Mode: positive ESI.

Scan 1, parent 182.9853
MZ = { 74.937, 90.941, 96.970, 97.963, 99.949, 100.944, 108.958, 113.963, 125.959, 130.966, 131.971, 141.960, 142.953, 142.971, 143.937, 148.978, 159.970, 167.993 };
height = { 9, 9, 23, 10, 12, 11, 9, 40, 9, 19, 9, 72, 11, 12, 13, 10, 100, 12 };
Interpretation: Likely inorganic or metal-containing ion. A better scan would help confirm this. Confidence 0.78. RT 0.3 min.

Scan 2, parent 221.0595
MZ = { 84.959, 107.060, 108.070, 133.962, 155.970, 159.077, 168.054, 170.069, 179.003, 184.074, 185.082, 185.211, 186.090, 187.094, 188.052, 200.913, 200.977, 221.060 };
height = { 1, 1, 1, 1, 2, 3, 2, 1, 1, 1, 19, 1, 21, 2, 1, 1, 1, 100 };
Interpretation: Best ion formula, uncertain: C10H10ClN4+. Confidence 0.57. RT 1.3 min.
Assigned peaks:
  m/z 221.060 C10H10ClN4+ (precursor)
  m/z 185.082 C10H9N4+ (HCl lost)
  m/z 107.060 C6H7N2+

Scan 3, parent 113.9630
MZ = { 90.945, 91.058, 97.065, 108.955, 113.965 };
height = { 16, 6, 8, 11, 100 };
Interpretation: Likely inorganic or metal-containing ion. A better scan would help confirm this. Confidence 0.77. RT 1.3 min.

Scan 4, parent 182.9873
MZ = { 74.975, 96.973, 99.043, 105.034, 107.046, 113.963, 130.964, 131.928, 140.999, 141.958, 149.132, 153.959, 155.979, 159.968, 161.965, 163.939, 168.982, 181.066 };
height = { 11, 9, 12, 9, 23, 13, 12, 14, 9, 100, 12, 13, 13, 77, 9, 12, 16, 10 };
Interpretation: Best ion formula, uncertain: C9H4NaOS+. A better scan would help confirm this. Much of the strong signal is not assigned to this ion. RT 1.5 min.

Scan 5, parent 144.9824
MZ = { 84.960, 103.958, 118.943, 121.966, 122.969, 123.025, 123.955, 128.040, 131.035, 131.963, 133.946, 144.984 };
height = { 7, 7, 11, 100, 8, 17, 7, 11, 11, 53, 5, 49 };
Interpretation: Best ion formula, uncertain: C5H2N2NaS+. A better scan would help confirm this. Much of the strong signal is not assigned to this ion. RT 1.5 min.

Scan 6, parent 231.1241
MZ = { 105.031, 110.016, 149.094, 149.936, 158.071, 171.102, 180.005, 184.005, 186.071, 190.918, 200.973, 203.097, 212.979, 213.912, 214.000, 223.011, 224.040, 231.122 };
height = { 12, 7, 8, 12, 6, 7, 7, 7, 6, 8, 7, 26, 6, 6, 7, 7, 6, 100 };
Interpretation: Best ion formula, uncertain: C12H15N4O+. A better scan would help confirm this. RT 1.8 min.

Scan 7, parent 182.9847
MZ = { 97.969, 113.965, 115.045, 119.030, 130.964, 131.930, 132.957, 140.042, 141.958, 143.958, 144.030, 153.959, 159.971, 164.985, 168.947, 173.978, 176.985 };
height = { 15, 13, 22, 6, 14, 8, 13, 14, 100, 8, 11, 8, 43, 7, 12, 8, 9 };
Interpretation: Likely inorganic or metal-containing ion. A better scan would help confirm this. Confidence 0.78. RT 2.0 min.

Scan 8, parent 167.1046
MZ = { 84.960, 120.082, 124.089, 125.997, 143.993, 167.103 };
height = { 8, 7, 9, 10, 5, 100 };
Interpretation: Best ion formula, uncertain: C6H11N6+. A better scan would help confirm this. RT 2.2 min.

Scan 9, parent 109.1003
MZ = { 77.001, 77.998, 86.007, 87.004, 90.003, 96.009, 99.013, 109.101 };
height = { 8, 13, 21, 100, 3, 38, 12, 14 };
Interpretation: Best ion formula, uncertain: C8H13+. A better scan would help confirm this. Much of the strong signal is not assigned to this ion. RT 2.2 min.

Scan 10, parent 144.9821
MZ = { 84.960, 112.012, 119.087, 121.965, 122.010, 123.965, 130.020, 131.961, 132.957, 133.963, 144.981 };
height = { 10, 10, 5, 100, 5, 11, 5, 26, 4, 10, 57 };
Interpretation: Likely inorganic or metal-containing ion. Confidence 0.80. RT 2.4 min.

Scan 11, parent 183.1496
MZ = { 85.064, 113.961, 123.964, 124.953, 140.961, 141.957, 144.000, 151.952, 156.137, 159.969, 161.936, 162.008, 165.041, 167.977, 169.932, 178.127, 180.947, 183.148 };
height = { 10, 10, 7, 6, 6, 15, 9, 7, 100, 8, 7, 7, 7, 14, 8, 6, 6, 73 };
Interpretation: Ion C10H19N2O+, likely [M+H]+ of C10H18N2O; structure open. A better scan would help confirm this. Confidence 0.86. RT 2.9 min.
Assigned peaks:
  m/z 183.148 C10H19N2O+ (precursor)
  m/z 156.137 C9H18NO+ (HCN lost)
  m/z 85.064 C5H9O+ (C5H10N2 lost)

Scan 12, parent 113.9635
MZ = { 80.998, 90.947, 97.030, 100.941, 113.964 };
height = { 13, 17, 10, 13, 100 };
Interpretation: Likely inorganic or metal-containing ion. A better scan would help confirm this. Confidence 0.76. RT 3.8 min.

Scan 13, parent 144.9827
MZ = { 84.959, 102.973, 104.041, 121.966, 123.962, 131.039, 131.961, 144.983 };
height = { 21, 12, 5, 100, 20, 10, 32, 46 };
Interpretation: The ion is C5H2N2NaS+. A better scan would help confirm this. Much of the strong signal is not assigned to this ion. RT 4.4 min.

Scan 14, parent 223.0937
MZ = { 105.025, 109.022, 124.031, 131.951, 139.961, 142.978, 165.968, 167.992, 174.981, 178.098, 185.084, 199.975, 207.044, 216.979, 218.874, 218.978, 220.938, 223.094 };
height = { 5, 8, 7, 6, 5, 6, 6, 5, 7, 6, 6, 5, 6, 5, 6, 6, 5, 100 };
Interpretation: Best ion formula, uncertain: C10H16NaO4+. This ion alone may not settle the call. RT 4.6 min.

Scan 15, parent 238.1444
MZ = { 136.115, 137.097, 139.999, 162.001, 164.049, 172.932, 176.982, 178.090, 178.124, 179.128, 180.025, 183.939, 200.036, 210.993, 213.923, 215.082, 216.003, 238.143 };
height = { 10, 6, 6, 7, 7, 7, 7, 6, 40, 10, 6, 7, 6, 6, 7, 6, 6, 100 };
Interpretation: Best ion formula, uncertain: C13H20NO3+. RT 4.7 min.

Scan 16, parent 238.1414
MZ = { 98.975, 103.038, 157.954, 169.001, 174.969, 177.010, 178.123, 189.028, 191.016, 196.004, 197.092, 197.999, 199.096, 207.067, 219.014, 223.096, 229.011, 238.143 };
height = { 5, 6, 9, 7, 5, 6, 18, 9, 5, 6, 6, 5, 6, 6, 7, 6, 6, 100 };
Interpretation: Best ion formula, uncertain: C13H20NO3+. A better scan would help confirm this. RT 4.7 min.

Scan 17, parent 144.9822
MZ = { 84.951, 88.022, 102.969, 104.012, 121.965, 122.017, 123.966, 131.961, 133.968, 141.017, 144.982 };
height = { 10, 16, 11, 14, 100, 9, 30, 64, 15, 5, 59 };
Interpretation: Best ion formula, uncertain: C5H2N2NaS+. Much of the strong signal is not assigned to this ion. RT 5.2 min.

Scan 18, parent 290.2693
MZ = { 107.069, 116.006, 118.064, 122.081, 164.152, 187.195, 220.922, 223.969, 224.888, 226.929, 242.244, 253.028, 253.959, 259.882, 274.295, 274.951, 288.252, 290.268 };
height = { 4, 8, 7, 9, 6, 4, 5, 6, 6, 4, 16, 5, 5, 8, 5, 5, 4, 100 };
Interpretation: Best ion formula, uncertain: C16H36NO3+. A better scan would help confirm this. RT 5.5 min.

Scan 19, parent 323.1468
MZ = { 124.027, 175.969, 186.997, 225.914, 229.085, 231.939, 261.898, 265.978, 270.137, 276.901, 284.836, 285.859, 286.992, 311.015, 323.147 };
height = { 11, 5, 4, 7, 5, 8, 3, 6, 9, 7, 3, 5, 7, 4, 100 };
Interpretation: The ion is C15H24NaO6+. This ion alone may not settle the call. RT 5.7 min.

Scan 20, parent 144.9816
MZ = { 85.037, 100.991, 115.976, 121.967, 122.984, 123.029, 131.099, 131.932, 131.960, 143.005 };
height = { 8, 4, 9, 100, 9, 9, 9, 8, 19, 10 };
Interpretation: Probably not a sample metabolite as such: chromium adduct ion, CrC2H7NO3+. A better scan would help confirm this. Confidence 0.78. RT 5.8 min.

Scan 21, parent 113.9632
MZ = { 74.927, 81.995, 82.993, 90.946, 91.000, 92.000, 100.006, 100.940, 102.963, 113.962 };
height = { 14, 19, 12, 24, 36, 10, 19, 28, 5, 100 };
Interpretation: Likely inorganic or metal-containing ion. A better scan would help confirm this. Confidence 0.74. RT 6.1 min.

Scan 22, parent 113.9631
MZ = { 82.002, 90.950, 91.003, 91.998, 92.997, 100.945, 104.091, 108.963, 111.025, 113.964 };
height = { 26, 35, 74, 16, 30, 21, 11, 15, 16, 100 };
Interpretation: Likely inorganic or metal-containing ion. A better scan would help confirm this. Confidence 0.69. RT 6.6 min.

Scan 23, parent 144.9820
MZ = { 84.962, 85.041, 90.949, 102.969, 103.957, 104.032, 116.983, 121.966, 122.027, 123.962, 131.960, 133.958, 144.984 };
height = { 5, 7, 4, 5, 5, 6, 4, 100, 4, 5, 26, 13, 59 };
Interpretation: Likely inorganic or metal-containing ion. Confidence 0.80. RT 6.9 min.

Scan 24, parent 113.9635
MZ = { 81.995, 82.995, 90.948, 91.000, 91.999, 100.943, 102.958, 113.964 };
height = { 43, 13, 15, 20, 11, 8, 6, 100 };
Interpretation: Likely inorganic or metal-containing ion. A better scan would help confirm this. Confidence 0.53. RT 7.1 min.

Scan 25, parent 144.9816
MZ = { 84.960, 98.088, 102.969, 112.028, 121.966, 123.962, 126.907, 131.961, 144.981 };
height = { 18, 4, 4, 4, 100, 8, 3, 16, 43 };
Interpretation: Likely inorganic or metal-containing ion. Confidence 0.80. RT 7.2 min.

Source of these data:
MS platform: maXis 4G
Run type: blank
Project: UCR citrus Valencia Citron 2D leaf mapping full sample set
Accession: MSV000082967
